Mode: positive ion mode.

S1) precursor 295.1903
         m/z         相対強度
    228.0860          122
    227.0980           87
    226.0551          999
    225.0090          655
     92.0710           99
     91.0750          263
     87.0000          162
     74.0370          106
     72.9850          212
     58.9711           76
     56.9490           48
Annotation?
Likely siloxane background ion. A better scan would help confirm this. Retention time: 246 s.

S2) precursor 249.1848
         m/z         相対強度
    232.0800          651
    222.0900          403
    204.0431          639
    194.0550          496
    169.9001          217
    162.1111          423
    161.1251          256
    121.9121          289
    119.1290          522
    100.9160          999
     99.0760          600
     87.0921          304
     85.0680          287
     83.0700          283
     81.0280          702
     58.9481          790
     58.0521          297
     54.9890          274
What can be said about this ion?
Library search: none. Formula: undetermined. Retention time: 246 s.

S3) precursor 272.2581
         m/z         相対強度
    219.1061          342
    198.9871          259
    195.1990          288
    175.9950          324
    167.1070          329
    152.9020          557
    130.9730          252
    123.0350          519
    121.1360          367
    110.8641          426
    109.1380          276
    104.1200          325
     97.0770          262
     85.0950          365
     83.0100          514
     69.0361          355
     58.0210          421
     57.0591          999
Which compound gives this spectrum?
Ion formula probably C16H34NO2+. Retention time: 246 s.

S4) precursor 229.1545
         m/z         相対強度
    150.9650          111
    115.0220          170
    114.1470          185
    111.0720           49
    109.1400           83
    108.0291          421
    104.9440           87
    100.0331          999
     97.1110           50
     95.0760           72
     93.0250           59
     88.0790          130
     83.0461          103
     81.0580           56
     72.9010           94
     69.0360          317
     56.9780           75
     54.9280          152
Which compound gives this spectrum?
Ion formula probably C11H21N2O3+. A better scan would help confirm this. Some main peaks are unassigned, so the spectrum may be mixed. Retention time: 247 s.

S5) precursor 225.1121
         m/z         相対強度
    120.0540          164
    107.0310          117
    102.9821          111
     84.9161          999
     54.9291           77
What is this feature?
Composition C12H17O4+; not identified further. A better scan would help confirm this. Some main peaks are unassigned, so the spectrum may be mixed. Retention time: 247 s.

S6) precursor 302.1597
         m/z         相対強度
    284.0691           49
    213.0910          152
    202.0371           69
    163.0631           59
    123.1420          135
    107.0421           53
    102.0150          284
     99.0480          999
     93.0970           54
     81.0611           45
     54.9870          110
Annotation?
Composition C14H24NO6+; not identified further. A better scan would help confirm this. Some main peaks are unassigned, so the spectrum may be mixed. Retention time: 247 s.

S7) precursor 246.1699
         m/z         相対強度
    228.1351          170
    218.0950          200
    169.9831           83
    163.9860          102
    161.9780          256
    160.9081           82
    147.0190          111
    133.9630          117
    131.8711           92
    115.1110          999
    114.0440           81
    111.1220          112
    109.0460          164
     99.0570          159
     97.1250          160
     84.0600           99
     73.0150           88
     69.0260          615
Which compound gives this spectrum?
Ion formula probably C12H24NO4+. Some main peaks are unassigned, so the spectrum may be mixed. Retention time: 247 s.

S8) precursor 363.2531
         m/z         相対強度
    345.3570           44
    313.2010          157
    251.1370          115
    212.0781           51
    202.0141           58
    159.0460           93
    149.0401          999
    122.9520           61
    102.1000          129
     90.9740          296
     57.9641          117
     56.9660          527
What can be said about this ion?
Ion formula probably C22H35O4+. Retention time: 247 s.

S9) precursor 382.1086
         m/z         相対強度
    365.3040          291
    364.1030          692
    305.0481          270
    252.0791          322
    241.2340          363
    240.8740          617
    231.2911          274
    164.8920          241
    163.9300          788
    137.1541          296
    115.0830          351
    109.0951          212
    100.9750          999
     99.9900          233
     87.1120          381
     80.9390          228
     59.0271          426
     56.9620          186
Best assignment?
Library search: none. Formula: undetermined. Retention time: 247 s.

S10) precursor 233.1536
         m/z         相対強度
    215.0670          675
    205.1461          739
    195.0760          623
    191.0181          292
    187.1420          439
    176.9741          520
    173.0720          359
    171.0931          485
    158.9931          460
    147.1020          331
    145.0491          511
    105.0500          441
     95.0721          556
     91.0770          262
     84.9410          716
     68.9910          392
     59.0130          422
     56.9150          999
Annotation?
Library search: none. Formula: undetermined. Retention time: 247 s.

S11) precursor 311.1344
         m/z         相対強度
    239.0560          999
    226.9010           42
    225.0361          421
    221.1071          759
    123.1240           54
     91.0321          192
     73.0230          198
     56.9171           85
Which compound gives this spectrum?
Likely siloxane background ion. A better scan would help confirm this. Retention time: 248 s.

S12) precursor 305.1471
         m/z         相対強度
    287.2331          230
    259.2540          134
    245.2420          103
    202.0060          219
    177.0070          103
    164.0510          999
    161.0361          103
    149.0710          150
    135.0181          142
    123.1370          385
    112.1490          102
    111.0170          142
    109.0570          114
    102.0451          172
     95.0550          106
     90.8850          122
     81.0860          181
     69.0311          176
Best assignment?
Ion formula probably C14H22N2NaO4+. Another ion of the same compound would help confirm this. Retention time: 248 s.

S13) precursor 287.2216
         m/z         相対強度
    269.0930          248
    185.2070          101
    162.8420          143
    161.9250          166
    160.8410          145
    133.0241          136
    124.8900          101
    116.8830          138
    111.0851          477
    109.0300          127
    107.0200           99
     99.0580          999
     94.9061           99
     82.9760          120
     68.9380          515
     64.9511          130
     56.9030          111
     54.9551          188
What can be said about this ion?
Ion formula probably C16H31O4+. Some main peaks are unassigned, so the spectrum may be mixed. Retention time: 248 s.

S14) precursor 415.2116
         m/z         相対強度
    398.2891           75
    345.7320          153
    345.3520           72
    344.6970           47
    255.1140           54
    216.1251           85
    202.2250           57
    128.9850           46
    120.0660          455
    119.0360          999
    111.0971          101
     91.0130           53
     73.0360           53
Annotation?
Ion formula probably C24H31O6+. A better scan would help confirm this. Some main peaks are unassigned, so the spectrum may be mixed. Retention time: 248 s.

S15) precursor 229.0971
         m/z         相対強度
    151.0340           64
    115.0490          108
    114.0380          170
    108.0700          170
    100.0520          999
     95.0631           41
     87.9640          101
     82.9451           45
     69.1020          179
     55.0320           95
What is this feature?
Ion formula probably C13H13N2O2+. Retention time: 248 s.
Chance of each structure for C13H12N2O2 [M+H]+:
  Ozagrel, O=C(O)C=Cc1ccc(Cn2ccnc2)cc1 0.18
  other 0.82
Fragment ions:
  115.0490 = C4H7N2O2+

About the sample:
Organism or sample type: Homo sapiens
Mass spectrometer: Orbitrap Eclipse
Sample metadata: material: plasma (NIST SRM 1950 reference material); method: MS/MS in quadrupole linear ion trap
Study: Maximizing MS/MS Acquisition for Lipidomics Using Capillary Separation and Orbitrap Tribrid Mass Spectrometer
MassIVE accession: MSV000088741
